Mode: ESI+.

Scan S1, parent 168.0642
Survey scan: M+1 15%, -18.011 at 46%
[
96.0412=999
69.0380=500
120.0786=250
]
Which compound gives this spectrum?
Composition C8H10NO3+; not identified further. This scan alone may not settle the call. Some main peaks are unassigned, so the spectrum may be mixed. RT 272 s.

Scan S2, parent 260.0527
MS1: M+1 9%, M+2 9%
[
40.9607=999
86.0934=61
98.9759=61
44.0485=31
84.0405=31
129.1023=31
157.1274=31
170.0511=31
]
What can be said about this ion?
Composition C8H15KNO6+; not identified further. Another ion of the same compound would help confirm this. Some main peaks are unassigned, so the spectrum may be mixed. RT 272 s.

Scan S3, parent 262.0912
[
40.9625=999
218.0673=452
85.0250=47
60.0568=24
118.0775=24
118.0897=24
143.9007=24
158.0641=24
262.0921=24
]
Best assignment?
Composition C9H13N5NaO3+; not identified further. Another ion of the same compound would help confirm this. Some main peaks are unassigned, so the spectrum may be mixed. The spectrum may be mixed. RT 272 s.

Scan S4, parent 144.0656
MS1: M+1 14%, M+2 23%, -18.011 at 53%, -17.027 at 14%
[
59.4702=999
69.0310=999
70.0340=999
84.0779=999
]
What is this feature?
Composition C6H10NO3+; not identified further. May be an in-source fragment. Some main peaks are unassigned, so the spectrum may be mixed. RT 272 s.

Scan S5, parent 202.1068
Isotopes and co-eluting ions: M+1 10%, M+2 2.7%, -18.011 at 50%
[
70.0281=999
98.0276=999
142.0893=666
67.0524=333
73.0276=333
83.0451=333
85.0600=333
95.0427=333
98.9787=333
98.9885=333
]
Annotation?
Composition C9H16NO4+; not identified further. Some main peaks are unassigned, so the spectrum may be mixed. RT 272 s.

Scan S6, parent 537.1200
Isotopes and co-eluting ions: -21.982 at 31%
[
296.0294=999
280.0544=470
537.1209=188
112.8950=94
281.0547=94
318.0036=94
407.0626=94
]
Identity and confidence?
Formula candidates: C22H26NaO14+ 0.17. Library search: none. RT 273 s.

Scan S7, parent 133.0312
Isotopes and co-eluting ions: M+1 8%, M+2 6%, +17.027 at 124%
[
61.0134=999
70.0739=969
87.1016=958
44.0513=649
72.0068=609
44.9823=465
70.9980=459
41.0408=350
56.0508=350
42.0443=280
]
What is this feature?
No confident formula. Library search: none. RT 273 s.

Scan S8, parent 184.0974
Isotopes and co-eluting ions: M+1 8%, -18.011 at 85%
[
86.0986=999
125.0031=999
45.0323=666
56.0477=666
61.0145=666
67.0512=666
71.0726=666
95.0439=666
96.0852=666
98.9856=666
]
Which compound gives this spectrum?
Best ion formula, uncertain: C9H14NO3+. Another ion of the same compound would help confirm this. Some main peaks are unassigned, so the spectrum may be mixed. RT 274 s.

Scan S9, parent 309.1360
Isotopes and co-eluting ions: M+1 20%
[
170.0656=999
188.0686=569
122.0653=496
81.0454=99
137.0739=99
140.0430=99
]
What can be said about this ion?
Best ion formula, uncertain: C14H21N4O2S+. This scan alone may not settle the call. Some main peaks are unassigned, so the spectrum may be mixed. RT 274 s.

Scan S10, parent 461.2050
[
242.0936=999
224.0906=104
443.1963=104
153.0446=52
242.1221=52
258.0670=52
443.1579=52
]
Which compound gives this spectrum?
Mass differences fit H2O to 443.1963. Formula candidates: C19H33N4O7S+ 0.11. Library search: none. RT 274 s.

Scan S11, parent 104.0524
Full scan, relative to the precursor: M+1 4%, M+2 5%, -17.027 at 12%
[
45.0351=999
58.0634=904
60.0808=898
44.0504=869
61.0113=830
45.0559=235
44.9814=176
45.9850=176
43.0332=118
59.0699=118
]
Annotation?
Best ion formula, uncertain: C4H10NS+. The call may need more than this one scan. RT 274 s.

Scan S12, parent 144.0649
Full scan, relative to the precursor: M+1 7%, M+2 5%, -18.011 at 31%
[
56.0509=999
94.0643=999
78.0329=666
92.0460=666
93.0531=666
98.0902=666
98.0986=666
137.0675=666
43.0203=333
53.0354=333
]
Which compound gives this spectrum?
Best ion formula, uncertain: C6H10NO3+. This scan alone may not settle the call. RT 274 s.

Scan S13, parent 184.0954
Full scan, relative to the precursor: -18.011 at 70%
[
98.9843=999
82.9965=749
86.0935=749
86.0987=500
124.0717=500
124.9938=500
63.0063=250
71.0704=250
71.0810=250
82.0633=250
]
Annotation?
Best ion formula, uncertain: C9H14NO3+. Another ion of the same compound would help confirm this. Some main peaks are unassigned, so the spectrum may be mixed. RT 274 s.

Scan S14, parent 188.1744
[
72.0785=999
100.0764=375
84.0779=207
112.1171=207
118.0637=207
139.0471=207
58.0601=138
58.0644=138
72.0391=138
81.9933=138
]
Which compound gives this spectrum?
Composition C9H22N3O+; not identified further. This scan alone may not settle the call. Some main peaks are unassigned, so the spectrum may be mixed. The spectrum may be mixed. RT 274 s.

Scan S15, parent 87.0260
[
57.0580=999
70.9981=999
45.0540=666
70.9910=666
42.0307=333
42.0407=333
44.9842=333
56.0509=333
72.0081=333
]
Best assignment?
Best ion formula, uncertain: C4H7S+. May be an in-source fragment. Some main peaks are unassigned, so the spectrum may be mixed. The spectrum may be mixed. RT 275 s.

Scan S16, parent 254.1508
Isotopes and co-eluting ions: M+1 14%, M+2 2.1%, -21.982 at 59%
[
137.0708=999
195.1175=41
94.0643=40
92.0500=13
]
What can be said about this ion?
Best ion formula, uncertain: C12H20N3O3+. RT 275 s.
Peak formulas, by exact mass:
137.0708 = C7H9N2O+

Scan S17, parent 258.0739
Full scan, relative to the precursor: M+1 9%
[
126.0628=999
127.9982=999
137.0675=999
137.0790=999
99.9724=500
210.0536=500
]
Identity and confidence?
Composition C9H17KNO5+; not identified further. Another ion of the same compound would help confirm this. RT 275 s.

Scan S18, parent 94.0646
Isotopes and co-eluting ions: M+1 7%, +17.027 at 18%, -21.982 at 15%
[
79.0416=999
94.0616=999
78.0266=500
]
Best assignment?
Composition C6H8N+; not identified further. This scan alone may not settle the call. RT 276 s.
Candidates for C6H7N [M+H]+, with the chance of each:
13% 2-Methylpyridine, Cc1ccccn1
11% 3-Methylpyridine, Cc1cccnc1
10% 4-Methylpyridine, Cc1ccncc1
5% Aniline, Nc1ccccc1
61% not listed

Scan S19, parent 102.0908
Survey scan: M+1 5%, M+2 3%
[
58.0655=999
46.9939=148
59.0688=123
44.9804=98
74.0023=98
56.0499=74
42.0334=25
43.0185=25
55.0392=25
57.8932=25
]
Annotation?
Best ion formula, uncertain: C5H12NO+. RT 276 s.
Candidates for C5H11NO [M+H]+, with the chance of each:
10% N-Methylmorpholine, CN1CCOCC1
90% not listed
Peak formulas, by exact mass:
56.0499 = C3H6N+ (loss of C2H6O)
58.0655 = C3H8N+ (loss of C2H4O)

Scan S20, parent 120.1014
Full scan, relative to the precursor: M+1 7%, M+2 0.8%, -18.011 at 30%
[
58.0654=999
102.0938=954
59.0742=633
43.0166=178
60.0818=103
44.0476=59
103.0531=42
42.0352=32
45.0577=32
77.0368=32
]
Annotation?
Composition C5H14NO2+; not identified further. This scan alone may not settle the call. RT 277 s.

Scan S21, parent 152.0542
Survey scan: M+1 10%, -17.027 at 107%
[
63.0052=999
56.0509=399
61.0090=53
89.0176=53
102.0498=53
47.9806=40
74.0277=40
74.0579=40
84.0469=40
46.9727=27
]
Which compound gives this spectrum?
Best ion formula, uncertain: C5H12NO2S+. The selected precursor is its M+2 isotope peak. RT 277 s.

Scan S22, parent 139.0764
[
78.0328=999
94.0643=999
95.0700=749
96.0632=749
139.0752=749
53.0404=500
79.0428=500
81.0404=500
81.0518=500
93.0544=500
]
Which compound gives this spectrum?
No confident formula. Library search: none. The spectrum may be mixed. RT 277 s.

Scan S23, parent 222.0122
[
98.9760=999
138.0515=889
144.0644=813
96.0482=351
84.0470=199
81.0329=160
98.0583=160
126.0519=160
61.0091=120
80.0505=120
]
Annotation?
No confident formula. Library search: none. RT 278 s.

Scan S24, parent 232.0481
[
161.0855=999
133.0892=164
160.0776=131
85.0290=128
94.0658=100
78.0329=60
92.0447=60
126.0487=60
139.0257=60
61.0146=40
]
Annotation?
Small ions: 94.0658 C6H8N+, 85.0290 C4H5O2+. No confident formula. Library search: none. The spectrum may be mixed. RT 279 s.

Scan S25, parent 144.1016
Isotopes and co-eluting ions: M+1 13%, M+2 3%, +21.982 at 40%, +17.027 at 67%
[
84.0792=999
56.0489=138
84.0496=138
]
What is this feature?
Composition C7H14NO2+; not identified further. Some main peaks are unassigned, so the spectrum may be mixed. RT 279 s.

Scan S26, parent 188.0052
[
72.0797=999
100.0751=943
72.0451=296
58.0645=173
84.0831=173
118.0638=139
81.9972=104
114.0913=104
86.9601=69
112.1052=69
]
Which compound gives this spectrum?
No confident formula. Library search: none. The spectrum may be mixed. RT 280 s.

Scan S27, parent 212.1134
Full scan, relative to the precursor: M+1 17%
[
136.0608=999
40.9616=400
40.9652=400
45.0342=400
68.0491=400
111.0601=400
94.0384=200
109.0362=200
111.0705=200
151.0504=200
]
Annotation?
Small ions: 45.0342 C2H5O+. No confident formula. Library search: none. RT 281 s.

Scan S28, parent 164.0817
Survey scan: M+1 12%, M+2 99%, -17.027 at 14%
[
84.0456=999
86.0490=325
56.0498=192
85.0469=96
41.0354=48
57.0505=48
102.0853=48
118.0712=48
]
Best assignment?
Best ion formula, uncertain: C6H12NO4+. The selected precursor is its M+2 isotope peak. RT 282 s.

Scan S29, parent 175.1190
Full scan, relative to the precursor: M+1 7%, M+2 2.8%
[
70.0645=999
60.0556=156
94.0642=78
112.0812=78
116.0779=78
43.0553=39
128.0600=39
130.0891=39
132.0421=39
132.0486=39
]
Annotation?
Tentatively Arginine, NC(N)=NCCCC(N)C(=O)O or a related isomer (C6H14N4O2, [M+H]+). Likely class: Carboxylic acids and derivatives. RT 282 s.
Candidates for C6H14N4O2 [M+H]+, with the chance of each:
43% Arginine, NC(N)=NCCCC(N)C(=O)O
57% not listed
Peak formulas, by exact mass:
70.0645 = C4H8N+

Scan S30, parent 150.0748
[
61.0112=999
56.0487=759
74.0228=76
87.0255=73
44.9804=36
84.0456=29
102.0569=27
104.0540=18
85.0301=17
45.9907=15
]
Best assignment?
Composition C5H12NO4+; not identified further. May be an in-source fragment. Some main peaks are unassigned, so the spectrum may be mixed. RT 283 s.

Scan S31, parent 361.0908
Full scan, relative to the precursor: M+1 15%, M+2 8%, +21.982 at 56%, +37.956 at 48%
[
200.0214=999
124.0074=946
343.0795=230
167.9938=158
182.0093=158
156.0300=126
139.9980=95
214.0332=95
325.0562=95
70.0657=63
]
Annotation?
Mass differences fit H2O to 343.0795. Small ions: 70.0657 C4H8N+. No confident formula. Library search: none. RT 283 s.

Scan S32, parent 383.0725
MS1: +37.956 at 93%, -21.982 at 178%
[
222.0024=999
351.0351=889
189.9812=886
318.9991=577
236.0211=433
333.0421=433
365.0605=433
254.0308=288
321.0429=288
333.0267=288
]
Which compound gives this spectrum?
Mass differences fit H2O to 365.0605, C5H7NO3 to 254.0308. No confident formula. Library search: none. RT 283 s.

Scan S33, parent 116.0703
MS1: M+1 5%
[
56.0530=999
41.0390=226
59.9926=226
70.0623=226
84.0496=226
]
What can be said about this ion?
Composition C5H10NO2+; not identified further. Some main peaks are unassigned, so the spectrum may be mixed. RT 283 s.

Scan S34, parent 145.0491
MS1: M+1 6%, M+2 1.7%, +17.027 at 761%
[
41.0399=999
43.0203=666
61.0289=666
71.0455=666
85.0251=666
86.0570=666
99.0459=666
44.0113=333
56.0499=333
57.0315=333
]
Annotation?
Composition C6H9O4+; not identified further. Some main peaks are unassigned, so the spectrum may be mixed. RT 283 s.

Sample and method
Sample origin: Homo sapiens
Mass spectrometer: ABI Sciex 6600 TripleTOF
Sample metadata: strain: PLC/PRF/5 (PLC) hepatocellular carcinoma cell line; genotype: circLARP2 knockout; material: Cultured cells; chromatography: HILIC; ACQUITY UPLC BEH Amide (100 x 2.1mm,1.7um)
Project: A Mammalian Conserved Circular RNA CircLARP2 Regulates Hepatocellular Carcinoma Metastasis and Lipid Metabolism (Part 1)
